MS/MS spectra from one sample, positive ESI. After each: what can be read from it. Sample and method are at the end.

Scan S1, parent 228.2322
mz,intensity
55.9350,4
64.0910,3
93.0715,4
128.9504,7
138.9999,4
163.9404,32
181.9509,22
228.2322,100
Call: Reads as inorganic or metal-containing ion. Confidence 0.80. tR 2.8 min.

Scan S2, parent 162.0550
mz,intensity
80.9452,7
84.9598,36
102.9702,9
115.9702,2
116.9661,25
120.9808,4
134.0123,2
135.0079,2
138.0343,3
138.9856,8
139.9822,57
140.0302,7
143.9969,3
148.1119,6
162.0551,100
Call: Probably not a sample metabolite as such: magnesium adduct ion, MgC3H12N3OS+. Confidence 0.56. tR 2.8 min.

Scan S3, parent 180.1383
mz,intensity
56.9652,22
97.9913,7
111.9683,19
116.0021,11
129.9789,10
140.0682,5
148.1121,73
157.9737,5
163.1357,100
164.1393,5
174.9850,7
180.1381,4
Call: Ion formula probably C11H18NO+. Confidence 0.88. tR 2.8 min.
Assigned peaks: 148.1121: C10H14N+ (CH4O lost); 163.1357: C11H17N+•; 180.1381: precursor

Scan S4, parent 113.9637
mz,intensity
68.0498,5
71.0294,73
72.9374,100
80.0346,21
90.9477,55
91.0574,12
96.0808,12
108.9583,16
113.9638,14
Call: Probably not a sample metabolite as such: iron adduct ion, FeC2H4NO+. Confidence 0.97. tR 2.8 min.

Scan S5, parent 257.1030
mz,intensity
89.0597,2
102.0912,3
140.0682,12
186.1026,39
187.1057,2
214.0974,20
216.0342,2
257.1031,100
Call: [M+H]+ of C13H12N4O2, probably Lumiflavin, Cc1cc2nc3c(O)nc(=O)nc-3n(C)c2cc1C. Likely class: Pteridines and derivatives. Confidence 0.81. tR 2.8 min.
Chance of each structure for C13H12N4O2 [M+H]+: Lumiflavin, Cc1cc2nc3c(O)nc(=O)nc-3n(C)c2cc1C 0.81; other 0.19
Assigned peaks: 186.1026: C11H12N3+ (C2HNO2 lost); 214.0974: C12H12N3O+ (HNCO lost); 257.1031: precursor

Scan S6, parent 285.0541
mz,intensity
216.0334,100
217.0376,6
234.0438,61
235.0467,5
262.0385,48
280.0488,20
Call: Probably not a sample metabolite as such: calcium adduct ion, CaC13H13N2O3+. Confidence 0.75. tR 2.8 min.

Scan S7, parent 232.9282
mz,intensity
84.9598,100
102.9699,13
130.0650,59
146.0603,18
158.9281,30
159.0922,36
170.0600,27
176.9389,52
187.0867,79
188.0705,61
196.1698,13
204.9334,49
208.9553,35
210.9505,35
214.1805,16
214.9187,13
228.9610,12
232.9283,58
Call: Reads as inorganic or metal-containing ion. A better scan would help confirm this. Confidence 0.78. tR 2.8 min.

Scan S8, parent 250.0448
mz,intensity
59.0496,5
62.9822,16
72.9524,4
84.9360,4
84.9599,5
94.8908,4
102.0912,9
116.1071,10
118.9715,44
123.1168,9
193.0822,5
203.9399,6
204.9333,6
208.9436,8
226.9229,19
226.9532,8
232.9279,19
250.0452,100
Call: Reads as inorganic or metal-containing ion. Confidence 0.80. tR 2.8 min.

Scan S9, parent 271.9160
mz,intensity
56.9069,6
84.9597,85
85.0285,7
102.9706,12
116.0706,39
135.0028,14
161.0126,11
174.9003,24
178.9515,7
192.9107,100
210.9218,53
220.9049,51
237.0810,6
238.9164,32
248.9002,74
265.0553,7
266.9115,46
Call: Reads as inorganic or metal-containing ion. Confidence 0.80. tR 2.9 min.

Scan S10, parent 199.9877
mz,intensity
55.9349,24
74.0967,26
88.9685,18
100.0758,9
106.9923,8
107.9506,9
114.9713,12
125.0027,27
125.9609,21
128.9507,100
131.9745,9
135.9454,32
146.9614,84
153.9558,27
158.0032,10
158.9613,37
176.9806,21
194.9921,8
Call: Reads as inorganic or metal-containing ion. Confidence 0.80. tR 2.9 min.

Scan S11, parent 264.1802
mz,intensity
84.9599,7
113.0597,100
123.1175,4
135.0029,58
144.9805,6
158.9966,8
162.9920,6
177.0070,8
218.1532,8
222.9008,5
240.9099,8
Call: Likely formula C12H22O5 ([M+NH4]+, ion C12H26NO5+). Confidence 0.87. tR 2.9 min.
Chance of each structure for C12H22O5 [M+NH4]+: 2-[2-(2-ethoxyethoxy)ethoxy]ethyl 2-methylprop-2-enoate, C=C(C)C(=O)OCCOCCOCCOCC 0.27; other 0.73
Assigned peaks: 113.0597: C6H9O2+ (C6H17NO3 lost); 123.1175: C9H15+ (C3H11NO5 lost)

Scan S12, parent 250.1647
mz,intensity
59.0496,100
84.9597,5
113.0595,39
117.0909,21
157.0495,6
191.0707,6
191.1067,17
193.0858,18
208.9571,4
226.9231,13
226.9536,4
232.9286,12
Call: Likely formula C11H20O5 ([M+NH4]+, ion C11H24NO5+). Confidence 0.82. tR 2.9 min.
Assigned peaks: 59.0496: C3H7O+ (C8H17NO4 lost); 113.0595: C6H9O2+ (C5H15NO3 lost); 117.0909: C6H13O2+ (C5H11NO3 lost)

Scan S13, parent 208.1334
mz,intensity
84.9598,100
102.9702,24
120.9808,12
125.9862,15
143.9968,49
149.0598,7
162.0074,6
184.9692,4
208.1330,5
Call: Ion formula probably C12H18NO2+. Some main peaks are unassigned, so the spectrum may be mixed. tR 2.9 min.

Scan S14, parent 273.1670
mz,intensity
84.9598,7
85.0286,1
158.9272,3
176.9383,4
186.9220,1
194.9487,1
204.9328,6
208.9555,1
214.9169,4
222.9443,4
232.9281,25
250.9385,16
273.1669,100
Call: Reads as inorganic or metal-containing ion. Confidence 0.80. tR 2.9 min.

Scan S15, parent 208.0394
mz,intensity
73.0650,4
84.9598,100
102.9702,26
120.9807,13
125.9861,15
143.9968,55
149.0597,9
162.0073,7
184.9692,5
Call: Probably not a sample metabolite as such: calcium adduct ion, CaC7H10N3O2+. Confidence 0.80. tR 2.9 min.

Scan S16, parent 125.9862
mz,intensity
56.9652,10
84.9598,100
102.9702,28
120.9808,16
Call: Probably not a sample metabolite as such: calcium adduct ion, CaC3H4NO2+. Confidence 0.65. tR 3.0 min.

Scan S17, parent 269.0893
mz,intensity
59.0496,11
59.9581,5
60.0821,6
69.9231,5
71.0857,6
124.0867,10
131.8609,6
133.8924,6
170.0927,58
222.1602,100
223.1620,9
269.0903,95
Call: Ion formula probably C13H14N2NaO3+. A better scan would help confirm this. tR 3.0 min.

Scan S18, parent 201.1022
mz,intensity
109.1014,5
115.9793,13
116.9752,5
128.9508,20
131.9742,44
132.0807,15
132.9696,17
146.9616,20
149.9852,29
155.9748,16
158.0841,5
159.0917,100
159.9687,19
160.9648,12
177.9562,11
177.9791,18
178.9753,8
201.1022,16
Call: Ion formula probably C12H13N2O+. Some main peaks are unassigned, so the spectrum may be mixed. tR 3.0 min.

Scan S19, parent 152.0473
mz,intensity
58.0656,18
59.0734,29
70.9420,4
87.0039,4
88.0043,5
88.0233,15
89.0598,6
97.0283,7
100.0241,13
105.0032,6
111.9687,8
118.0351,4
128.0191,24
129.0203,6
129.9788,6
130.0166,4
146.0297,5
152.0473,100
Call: Ion formula probably C6H11KNO+. This ion alone may not settle the call. tR 3.0 min.

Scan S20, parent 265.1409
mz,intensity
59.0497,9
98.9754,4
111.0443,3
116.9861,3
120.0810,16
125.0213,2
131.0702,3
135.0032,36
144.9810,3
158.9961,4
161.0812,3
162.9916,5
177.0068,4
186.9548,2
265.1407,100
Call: By mass alone: 161.0812 C7H13O4+, 131.0702 C6H11O3+, 120.0810 C8H10N+, 111.0443 C6H7O2+, 59.0497 C3H7O+. Commonly read as 120.0810 (phenylalanine immonium), though other structures fit. tR 3.0 min.

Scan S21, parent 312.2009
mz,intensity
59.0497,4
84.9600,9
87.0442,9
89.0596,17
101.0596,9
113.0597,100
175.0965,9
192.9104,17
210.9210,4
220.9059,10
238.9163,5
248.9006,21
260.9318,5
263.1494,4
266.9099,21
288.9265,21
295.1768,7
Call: Candidate ion formulas, none certain: C13H30NO7+ (score 0.13, explains 45%). By mass alone: 113.0597 C6H9O2+, 101.0596 C5H9O2+, 89.0596 C4H9O2+, 87.0442 C4H7O2+. Commonly read as 89.0596 (polyethylene glycol unit), though other structures fit. tR 3.0 min.

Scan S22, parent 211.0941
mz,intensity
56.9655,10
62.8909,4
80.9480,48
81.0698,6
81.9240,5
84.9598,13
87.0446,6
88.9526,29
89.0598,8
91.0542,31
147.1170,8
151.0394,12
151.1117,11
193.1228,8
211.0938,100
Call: Ion formula probably C9H16NaO4+. The call may need more than this one scan. tR 3.0 min.

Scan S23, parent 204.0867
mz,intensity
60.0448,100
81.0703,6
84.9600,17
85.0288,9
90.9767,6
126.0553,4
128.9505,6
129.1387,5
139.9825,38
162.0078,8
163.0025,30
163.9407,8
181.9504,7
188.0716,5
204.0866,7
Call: Ion formula probably C8H14NO5+. A better scan would help confirm this. Confidence 0.69. tR 3.0 min.
Assigned peaks: 60.0448: C2H6NO+ (C6H8O4 lost); 81.0703: C6H9+ (C2H5NO5 lost); 85.0288: C4H5O2+ (C4H9NO3 lost); 126.0553: C6H8NO2+ (C2H6O3 lost); 204.0866: precursor

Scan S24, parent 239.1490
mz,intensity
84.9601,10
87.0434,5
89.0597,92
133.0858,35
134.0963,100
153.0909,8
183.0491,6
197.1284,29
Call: Ion formula C10H23O6+; adduct and structure open. tR 3.0 min.

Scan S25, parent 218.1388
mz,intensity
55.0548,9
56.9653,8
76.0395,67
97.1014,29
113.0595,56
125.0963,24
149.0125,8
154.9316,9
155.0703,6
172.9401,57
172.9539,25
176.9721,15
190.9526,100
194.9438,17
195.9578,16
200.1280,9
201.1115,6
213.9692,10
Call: Ion formula C10H20NO4+; adduct and structure open. tR 3.0 min.
